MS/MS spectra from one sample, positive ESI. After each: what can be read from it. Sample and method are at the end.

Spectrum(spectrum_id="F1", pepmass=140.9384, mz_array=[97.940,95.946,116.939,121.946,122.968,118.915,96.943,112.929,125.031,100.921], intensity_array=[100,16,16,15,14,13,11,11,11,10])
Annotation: Reads as inorganic or metal-containing ion. It comes off at 0.6 min.

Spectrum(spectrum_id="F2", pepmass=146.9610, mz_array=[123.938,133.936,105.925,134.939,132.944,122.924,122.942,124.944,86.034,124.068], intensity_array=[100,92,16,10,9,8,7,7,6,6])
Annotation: Reads as inorganic or metal-containing ion. It comes off at 8.1 min.

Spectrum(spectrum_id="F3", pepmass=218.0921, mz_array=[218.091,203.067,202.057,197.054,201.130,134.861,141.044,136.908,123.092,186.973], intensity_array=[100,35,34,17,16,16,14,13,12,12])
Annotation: No formula scored well. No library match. It comes off at 4.0 min.

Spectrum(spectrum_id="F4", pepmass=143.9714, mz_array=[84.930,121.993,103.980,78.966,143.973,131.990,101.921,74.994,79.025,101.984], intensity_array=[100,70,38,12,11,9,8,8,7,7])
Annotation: Reads as inorganic or metal-containing ion. It comes off at 3.4 min.

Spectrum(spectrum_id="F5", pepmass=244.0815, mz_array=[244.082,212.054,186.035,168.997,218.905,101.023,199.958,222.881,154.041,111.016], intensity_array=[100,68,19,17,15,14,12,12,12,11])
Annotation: Precursor loses CH4O to 212.054. No formula scored well. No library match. It comes off at 2.1 min.

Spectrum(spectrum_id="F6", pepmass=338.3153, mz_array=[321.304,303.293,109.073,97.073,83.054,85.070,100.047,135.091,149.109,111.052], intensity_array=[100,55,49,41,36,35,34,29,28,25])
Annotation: No formula scored well. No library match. It comes off at 8.7 min.

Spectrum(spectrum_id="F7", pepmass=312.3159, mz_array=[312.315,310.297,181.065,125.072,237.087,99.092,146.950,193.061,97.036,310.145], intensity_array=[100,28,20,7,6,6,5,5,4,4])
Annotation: No formula scored well. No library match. It comes off at 8.5 min.

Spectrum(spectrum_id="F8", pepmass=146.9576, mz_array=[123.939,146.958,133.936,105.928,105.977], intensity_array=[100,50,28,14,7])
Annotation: Reads as inorganic or metal-containing ion. It comes off at 7.9 min.

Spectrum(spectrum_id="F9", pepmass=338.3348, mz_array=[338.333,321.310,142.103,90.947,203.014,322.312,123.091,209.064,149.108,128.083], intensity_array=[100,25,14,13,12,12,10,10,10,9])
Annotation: No formula scored well. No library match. It comes off at 10.3 min.

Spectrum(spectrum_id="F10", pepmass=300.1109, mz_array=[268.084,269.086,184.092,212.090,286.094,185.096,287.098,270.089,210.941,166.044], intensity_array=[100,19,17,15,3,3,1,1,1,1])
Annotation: Precursor loses CH4O to 268.084. No formula scored well. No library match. It comes off at 4.5 min.

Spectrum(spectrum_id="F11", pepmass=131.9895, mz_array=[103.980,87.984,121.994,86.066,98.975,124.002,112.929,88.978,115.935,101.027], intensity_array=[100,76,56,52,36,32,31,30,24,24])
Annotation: Reads as inorganic or metal-containing ion. It comes off at 3.2 min.

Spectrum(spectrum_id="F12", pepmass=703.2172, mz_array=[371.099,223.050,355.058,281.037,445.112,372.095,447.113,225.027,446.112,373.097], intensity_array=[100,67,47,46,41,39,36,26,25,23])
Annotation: Ranked ion formulas (unconfirmed): C36H35N2O13+ (96% of fragment height). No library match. It comes off at 8.4 min.

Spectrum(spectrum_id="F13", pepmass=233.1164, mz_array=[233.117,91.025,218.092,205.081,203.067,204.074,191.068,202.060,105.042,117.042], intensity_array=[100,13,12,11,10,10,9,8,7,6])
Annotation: Precursor loses C3H6 to 191.068. No formula scored well. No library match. It comes off at 4.0 min.

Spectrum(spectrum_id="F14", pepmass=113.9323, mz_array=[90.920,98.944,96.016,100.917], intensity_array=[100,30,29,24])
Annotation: Reads as inorganic or metal-containing ion. It comes off at 2.0 min.

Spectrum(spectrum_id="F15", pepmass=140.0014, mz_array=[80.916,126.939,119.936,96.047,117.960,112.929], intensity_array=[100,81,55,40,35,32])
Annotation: Reads as inorganic or metal-containing ion. It comes off at 7.3 min.

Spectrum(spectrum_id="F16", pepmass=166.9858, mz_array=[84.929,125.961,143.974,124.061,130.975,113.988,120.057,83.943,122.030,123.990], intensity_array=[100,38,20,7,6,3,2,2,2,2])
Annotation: Reads as inorganic or metal-containing ion. It comes off at 3.0 min.

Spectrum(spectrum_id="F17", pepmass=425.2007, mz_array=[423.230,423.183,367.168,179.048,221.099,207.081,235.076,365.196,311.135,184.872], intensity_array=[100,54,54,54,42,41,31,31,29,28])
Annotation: No formula scored well. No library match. It comes off at 9.1 min.

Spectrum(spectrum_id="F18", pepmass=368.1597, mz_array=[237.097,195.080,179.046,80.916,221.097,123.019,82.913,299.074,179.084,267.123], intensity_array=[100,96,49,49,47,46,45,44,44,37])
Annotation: No formula scored well. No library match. It comes off at 9.9 min.

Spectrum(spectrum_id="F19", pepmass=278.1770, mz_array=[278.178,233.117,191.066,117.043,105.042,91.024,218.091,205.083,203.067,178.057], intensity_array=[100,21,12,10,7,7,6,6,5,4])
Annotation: Precursor loses C2H7N to 233.117. No formula scored well. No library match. It comes off at 4.0 min.

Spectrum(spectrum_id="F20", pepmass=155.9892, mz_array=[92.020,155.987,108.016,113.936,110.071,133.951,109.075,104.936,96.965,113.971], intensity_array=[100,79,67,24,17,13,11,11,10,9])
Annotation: No formula scored well. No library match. It comes off at 2.5 min.

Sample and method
Instrument: maXis
Run type: standard
Data set: 20200205 FecalKit LCMS Evaluation
